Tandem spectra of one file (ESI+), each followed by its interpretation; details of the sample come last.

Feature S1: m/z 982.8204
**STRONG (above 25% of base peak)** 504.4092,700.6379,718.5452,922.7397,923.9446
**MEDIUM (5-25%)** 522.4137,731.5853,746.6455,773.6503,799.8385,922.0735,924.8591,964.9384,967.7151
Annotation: Tentative composition C58H113NO8P+. Another ion of the same compound would help confirm this. Observed at 27.1 min.

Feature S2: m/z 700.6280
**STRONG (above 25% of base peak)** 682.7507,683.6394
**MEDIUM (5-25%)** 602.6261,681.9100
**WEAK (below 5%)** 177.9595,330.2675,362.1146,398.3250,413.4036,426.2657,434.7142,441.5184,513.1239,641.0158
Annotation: Tentative composition C42H86NO4S+. A better scan would help confirm this. Some main peaks are unassigned, so the spectrum may be mixed. Observed at 27.2 min.

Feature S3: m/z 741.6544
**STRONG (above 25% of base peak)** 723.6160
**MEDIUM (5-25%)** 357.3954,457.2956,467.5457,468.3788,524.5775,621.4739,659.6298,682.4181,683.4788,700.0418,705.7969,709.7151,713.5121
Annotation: Tentative composition C44H89N2O4S+. Another ion of the same compound would help confirm this. Observed at 27.2 min.

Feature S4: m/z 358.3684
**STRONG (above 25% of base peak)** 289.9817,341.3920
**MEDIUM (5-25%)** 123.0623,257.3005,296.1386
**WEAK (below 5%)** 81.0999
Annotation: Tentative composition C22H48NO2+. Some main peaks are unassigned, so the spectrum may be mixed. Observed at 27.3 min.

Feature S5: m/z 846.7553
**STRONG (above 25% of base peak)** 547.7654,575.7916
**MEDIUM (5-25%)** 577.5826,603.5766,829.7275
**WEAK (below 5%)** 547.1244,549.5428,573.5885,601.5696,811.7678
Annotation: Tentative composition C53H100NO6+. Some main peaks are unassigned, so the spectrum may be mixed. Observed at 27.3 min.

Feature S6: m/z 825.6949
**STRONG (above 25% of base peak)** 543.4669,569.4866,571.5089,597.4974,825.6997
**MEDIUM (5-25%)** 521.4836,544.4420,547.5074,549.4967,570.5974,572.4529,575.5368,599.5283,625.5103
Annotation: Ion formula C51H94NaO6+; adduct and structure open. A better scan would help confirm this. Observed at 27.3 min.

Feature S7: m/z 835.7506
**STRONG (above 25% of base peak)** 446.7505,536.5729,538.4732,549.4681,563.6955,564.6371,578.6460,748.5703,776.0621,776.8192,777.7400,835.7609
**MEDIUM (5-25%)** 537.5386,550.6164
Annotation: Tentative composition C51H99N2O6+. Another ion of the same compound would help confirm this. Observed at 27.3 min.

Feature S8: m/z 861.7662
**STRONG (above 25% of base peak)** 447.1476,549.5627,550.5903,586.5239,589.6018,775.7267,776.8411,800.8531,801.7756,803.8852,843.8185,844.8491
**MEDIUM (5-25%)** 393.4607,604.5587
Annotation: Tentative composition C53H101N2O6+. Another ion of the same compound would help confirm this. Observed at 27.3 min.

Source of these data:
Species: Homo sapiens
Acquired on: LTQ Orbitrap Velos
Treatment: viral protein ORF3a plasmid
Strain: HEK293T
Time: 48 h
Material: cells
Title: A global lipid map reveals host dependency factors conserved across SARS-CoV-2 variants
